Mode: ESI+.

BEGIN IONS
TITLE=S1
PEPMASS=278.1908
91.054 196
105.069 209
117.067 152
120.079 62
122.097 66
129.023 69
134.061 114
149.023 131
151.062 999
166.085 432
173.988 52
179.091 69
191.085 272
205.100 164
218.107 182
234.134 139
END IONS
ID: Fragments with one fitting formula: 105.069 C8H9+, 91.054 C7H7+. Often a marker: 91.054 (benzyl or tropylium); isomers are possible. Formula: undetermined. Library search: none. RT 8.5 min.

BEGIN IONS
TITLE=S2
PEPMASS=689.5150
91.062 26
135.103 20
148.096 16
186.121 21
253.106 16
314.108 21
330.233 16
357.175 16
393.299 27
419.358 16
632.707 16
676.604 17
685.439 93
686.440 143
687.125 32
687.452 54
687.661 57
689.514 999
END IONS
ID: Reads as siloxane background ion. A better scan would help confirm this. Estimated probability 0.93. RT 10.2 min.

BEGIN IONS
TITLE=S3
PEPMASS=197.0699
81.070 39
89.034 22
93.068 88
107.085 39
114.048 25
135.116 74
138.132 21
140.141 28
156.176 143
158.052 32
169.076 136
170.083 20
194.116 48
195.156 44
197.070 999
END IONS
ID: Composition C12H9N2O+; not identified further. A better scan would help confirm this. RT 10.5 min.

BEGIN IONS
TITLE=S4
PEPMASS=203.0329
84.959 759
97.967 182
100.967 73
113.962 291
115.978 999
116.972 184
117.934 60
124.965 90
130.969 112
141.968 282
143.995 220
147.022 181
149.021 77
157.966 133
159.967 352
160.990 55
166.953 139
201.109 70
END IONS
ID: Reads as inorganic or metal-containing ion. Estimated probability 0.80. RT 15.6 min.

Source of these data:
Instrument: impact
Study design: Pseudomonas aeruginosa PAO1 was grown statically for 72 h in synthetic cystic fibrosis sputum medium (SCFM1) with or without 0.5% porcine gastric mucin. The study asks how mucin changes secondary metabolite production, including siderophores. Uninoculated medium controls and standard mixes were also run.
Run details: run type: standard
Dataset: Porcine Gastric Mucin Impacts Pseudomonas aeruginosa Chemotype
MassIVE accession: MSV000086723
